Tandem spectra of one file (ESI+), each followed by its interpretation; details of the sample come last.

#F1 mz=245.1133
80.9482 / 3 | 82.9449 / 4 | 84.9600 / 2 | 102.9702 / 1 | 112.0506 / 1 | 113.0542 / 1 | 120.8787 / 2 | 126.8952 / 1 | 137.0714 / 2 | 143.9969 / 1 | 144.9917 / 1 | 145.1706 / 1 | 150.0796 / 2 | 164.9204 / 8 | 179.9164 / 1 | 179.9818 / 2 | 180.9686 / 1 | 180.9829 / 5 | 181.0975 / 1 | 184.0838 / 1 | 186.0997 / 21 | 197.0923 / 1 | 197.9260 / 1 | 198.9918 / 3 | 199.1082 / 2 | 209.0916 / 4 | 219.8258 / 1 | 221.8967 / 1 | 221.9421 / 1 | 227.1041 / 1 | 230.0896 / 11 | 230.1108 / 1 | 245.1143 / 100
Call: Tentatively Palythine, COC1=C(N)CC(O)(CO)CC1=NCC(=O)O (C10H16N2O5, [M+H]+). Class: Carboxylic acids and derivatives. (p = 0.51). tR 0.7 min.
Peaks:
  m/z 137.0714 C7H9N2O+
  m/z 197.0923 C9H13N2O3+
  m/z 199.1082 C9H15N2O3+
  m/z 209.0916 C10H13N2O3+
  m/z 230.0896 C9H14N2O5+•
  m/z 245.1143 C10H17N2O5+ (precursor)
Structure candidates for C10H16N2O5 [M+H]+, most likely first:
  Palythine, COC1=C(N)CC(O)(CO)CC1=NCC(=O)O (51%)
  other (49%)

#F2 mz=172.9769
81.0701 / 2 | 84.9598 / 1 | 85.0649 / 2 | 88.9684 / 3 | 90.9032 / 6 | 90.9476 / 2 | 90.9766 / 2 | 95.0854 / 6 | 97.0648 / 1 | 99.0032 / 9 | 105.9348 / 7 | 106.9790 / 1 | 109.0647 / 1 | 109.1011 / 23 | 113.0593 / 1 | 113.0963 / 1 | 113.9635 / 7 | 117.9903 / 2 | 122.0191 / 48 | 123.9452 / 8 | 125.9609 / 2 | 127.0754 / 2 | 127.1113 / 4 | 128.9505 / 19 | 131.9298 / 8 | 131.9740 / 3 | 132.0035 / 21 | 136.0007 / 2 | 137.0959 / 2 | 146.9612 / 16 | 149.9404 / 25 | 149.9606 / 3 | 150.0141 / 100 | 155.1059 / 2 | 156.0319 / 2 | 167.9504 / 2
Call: Likely inorganic or metal-containing ion. (p = 0.80). tR 0.8 min.

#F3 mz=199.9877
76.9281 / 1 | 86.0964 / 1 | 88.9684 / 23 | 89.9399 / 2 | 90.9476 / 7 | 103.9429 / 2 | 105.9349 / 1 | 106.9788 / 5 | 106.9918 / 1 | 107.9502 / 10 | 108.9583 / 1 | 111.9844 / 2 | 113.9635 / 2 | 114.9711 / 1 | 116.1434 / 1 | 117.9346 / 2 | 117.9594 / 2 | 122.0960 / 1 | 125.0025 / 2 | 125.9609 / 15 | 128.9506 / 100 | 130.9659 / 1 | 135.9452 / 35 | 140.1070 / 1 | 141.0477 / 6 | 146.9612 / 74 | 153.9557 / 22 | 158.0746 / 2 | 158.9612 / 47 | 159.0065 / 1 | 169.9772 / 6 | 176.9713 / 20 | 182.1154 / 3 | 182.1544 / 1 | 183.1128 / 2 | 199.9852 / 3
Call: Likely inorganic or metal-containing ion. (p = 0.80). tR 1.1 min.

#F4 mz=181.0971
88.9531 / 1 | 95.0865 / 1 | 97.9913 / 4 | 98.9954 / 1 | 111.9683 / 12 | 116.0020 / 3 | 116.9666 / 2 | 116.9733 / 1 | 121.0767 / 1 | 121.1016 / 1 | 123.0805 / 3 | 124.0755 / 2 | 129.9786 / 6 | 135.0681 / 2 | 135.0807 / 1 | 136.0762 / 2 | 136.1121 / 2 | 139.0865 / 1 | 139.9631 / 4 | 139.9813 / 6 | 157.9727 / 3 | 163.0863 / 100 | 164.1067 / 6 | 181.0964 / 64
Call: Ion formula probably C9H13N2O2+. The call may need more than this one scan. (p = 0.81). tR 1.2 min.
Peaks:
  m/z 163.0863 C9H11N2O+
  m/z 181.0964 C9H13N2O2+ (precursor)

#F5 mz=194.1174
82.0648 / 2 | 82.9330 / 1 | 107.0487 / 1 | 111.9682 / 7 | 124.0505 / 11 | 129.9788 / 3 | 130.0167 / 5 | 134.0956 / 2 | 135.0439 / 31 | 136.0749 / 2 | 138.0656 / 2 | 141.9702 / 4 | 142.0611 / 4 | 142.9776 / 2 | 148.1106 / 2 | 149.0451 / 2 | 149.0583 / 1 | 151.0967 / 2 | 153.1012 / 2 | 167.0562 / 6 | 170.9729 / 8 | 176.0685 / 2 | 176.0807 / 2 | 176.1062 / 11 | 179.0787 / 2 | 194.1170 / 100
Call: Likely formula C11H15NO2 ([M+H]+, ion C11H16NO2+). tR 1.2 min.

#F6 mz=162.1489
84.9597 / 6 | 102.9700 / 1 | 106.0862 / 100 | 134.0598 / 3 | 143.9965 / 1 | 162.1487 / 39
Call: Likely formula C8H19NO2 ([M+H]+, ion C8H20NO2+). (p = 0.81). tR 0.9 min.
Peaks:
  m/z 106.0862 C4H12NO2+
  m/z 162.1487 C8H20NO2+ (precursor)

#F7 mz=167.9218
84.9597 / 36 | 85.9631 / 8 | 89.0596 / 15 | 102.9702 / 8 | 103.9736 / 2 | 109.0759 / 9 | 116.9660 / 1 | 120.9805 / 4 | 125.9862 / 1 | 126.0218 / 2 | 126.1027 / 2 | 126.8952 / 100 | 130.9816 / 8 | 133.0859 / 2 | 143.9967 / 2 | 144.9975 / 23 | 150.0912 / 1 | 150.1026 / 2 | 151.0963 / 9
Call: Formula: undetermined. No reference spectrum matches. tR 0.8 min.

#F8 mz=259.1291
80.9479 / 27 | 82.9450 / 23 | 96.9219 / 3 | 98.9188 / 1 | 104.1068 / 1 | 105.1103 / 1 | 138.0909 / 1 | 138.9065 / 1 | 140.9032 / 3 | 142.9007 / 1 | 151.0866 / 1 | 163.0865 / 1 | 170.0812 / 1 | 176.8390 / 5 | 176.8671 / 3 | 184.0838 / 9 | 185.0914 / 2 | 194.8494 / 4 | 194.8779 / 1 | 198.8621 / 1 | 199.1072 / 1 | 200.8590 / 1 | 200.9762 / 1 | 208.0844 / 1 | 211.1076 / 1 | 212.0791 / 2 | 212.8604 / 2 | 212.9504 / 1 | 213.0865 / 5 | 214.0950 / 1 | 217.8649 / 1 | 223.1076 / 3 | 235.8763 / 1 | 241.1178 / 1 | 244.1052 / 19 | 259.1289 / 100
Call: Likely formula C11H18N2O5 ([M+H]+, ion C11H19N2O5+). tR 0.7 min.

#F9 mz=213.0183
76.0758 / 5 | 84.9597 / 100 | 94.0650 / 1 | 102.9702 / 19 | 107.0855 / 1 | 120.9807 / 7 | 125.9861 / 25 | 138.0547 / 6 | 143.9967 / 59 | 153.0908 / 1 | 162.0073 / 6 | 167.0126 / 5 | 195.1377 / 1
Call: Probably not a sample metabolite as such: calcium adduct ion, CaC6H9N2O4+. (p = 0.89). tR 0.8 min.

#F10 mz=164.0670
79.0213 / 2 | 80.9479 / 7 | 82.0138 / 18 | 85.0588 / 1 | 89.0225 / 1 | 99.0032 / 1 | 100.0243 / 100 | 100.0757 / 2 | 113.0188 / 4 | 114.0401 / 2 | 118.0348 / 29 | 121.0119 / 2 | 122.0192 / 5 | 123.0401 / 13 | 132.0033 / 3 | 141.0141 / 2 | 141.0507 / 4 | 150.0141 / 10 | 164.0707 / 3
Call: Probably not a sample metabolite as such: magnesium adduct ion, MgC6H10N3O+. (p = 0.56). tR 0.7 min.

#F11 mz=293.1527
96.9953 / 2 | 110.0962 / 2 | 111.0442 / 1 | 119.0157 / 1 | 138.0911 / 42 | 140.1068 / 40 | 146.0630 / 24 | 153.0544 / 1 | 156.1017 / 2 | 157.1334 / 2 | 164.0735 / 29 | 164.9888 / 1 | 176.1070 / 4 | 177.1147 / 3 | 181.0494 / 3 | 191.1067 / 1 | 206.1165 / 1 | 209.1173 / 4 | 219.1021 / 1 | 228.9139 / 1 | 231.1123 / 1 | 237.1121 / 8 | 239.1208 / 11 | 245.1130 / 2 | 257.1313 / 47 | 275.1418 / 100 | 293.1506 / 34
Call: Likely formula C12H24N2O4S ([M+H]+, ion C12H25N2O4S+). (p = 0.75). tR 1.0 min.
Peaks:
  m/z 138.0911 C8H12NO+
  m/z 140.1068 C8H14NO+
  m/z 146.0630 C6H12NOS+
  m/z 164.0735 C6H14NO2S+
  m/z 209.1173 C12H17O3+
  m/z 239.1208 C12H19N2OS+
  m/z 257.1313 C12H21N2O2S+
  m/z 275.1418 C12H23N2O3S+
  m/z 293.1506 C12H25N2O4S+ (precursor)

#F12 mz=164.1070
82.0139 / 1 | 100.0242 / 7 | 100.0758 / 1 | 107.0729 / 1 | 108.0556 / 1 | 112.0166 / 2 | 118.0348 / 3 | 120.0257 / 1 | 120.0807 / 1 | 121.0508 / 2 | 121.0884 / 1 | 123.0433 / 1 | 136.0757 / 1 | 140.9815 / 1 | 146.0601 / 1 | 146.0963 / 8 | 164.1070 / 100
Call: The ion is C10H14NO+. tR 1.1 min.

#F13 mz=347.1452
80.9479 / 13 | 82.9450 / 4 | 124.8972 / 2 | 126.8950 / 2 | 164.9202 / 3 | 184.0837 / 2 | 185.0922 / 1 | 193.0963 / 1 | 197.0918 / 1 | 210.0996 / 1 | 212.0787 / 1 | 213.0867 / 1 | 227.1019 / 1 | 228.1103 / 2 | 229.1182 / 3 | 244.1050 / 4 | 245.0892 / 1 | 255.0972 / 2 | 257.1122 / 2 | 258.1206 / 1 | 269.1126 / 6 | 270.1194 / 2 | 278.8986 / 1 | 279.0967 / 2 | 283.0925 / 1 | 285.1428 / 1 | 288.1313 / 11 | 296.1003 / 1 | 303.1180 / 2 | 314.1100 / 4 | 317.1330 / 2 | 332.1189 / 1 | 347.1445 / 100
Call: Likely formula C14H22N2O8 ([M+H]+, ion C14H23N2O8+). Class: Carboxylic acids and derivatives. (p = 0.93). tR 0.7 min.
Peaks:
  m/z 184.0837 C8H12N2O3+•
  m/z 185.0922 C8H13N2O3+
  m/z 193.0963 C10H13N2O2+
  m/z 197.0918 C9H13N2O3+
  m/z 213.0867 C9H13N2O4+
  m/z 228.1103 C10H16N2O4+•
  m/z 229.1182 C10H17N2O4+
  m/z 244.1050 C10H16N2O5+•
  m/z 255.0972 C11H15N2O5+
  m/z 257.1122 C11H17N2O5+
  m/z 269.1126 C12H17N2O5+
  m/z 279.0967 C13H15N2O5+
  m/z 283.0925 C12H15N2O6+
  m/z 288.1313 C12H20N2O6+•
  m/z 303.1180 C12H19N2O7+
  m/z 314.1100 C13H18N2O7+•
  m/z 347.1445 C14H23N2O8+ (precursor)
Structure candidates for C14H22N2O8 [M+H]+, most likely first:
  Porphyra-334, COC1=C(NC(C(=O)O)C(C)O)CC(O)(CO)CC1=NCC(=O)O (12%)
  other (88%)

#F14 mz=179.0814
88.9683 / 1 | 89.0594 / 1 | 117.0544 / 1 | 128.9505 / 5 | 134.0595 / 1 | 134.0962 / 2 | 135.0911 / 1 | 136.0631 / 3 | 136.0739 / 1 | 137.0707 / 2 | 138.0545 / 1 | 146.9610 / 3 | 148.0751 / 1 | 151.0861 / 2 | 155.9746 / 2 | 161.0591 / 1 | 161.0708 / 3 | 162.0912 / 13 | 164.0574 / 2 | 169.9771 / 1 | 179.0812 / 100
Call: Ion formula probably C9H11N2O2+. tR 1.2 min.

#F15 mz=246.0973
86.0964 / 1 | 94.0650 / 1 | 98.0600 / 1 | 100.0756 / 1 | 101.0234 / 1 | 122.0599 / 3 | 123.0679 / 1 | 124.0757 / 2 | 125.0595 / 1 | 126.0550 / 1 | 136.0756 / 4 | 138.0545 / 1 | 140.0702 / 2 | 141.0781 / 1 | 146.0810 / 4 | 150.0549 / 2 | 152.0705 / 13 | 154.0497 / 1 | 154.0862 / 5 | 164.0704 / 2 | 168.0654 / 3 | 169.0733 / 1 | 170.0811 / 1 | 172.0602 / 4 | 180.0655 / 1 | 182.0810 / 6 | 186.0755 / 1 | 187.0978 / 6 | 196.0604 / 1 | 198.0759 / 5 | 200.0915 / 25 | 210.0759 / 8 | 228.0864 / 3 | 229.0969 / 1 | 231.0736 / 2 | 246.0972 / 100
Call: Tentatively Mycosporine glycine, COC1=C(NCC(=O)O)CC(O)(CO)CC1=O (C10H15NO6, [M+H]+). (p = 0.53). tR 0.9 min.
Peaks:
  m/z 94.0650 C6H8N+
  m/z 122.0599 C7H8NO+
  m/z 124.0757 C7H10NO+
  m/z 136.0756 C8H10NO+
  m/z 140.0702 C7H10NO2+
  m/z 146.0810 C6H12NO3+
  m/z 150.0549 C8H8NO2+
  m/z 152.0705 C8H10NO2+
  m/z 154.0862 C8H12NO2+
  m/z 164.0704 C9H10NO2+
  m/z 168.0654 C8H10NO3+
  m/z 172.0602 C7H10NO4+
  m/z 180.0655 C9H10NO3+
  m/z 182.0810 C9H12NO3+
  m/z 196.0604 C9H10NO4+
  m/z 198.0759 C9H12NO4+
  m/z 200.0915 C9H14NO4+
  m/z 210.0759 C10H12NO4+
  m/z 228.0864 C10H14NO5+
  m/z 246.0972 C10H16NO6+ (precursor)
Structure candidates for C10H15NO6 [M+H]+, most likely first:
  Mycosporine glycine, COC1=C(NCC(=O)O)CC(O)(CO)CC1=O (53%)
  other (47%)

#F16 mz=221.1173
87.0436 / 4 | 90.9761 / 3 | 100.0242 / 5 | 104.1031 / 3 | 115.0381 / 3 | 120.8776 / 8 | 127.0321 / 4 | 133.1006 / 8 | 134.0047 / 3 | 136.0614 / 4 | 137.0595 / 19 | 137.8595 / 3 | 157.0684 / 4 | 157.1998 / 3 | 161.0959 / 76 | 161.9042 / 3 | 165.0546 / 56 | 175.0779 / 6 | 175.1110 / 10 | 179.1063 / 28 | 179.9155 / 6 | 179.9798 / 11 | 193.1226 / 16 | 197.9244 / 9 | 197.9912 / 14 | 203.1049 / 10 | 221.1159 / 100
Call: Likely formula C13H16O3 ([M+H]+, ion C13H17O3+). (p = 0.78). tR 0.8 min.
Peaks:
  m/z 87.0436 C4H7O2+
  m/z 115.0381 C5H7O3+
  m/z 133.1006 C10H13+
  m/z 137.0595 C8H9O2+
  m/z 161.0959 C11H13O+
  m/z 165.0546 C9H9O3+
  m/z 175.1110 C12H15O+
  m/z 179.1063 C11H15O2+
  m/z 193.1226 C12H17O2+
  m/z 221.1159 C13H17O3+ (precursor)
Structure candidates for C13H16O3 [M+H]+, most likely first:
  CC(=O)C=CC12OC1(C)C=CC(=O)C2(C)C (29%)
  7-tert-butyl-1-oxaspiro[4.5]deca-6,9-diene-2,8-dione, CC(C)(C)C1=CC2(C=CC1=O)CCC(=O)O2 (5%)
  other (66%)

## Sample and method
Source given for the study: environmental samples
Instrument: Q Exactive
Preparation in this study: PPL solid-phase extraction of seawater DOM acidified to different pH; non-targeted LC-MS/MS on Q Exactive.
Setting: coastal pier, seawater
Treatment: sample pH 4 before extraction
Extract: PPL solid-phase extraction at pH 4
Material: seawater dissolved organic matter
Project: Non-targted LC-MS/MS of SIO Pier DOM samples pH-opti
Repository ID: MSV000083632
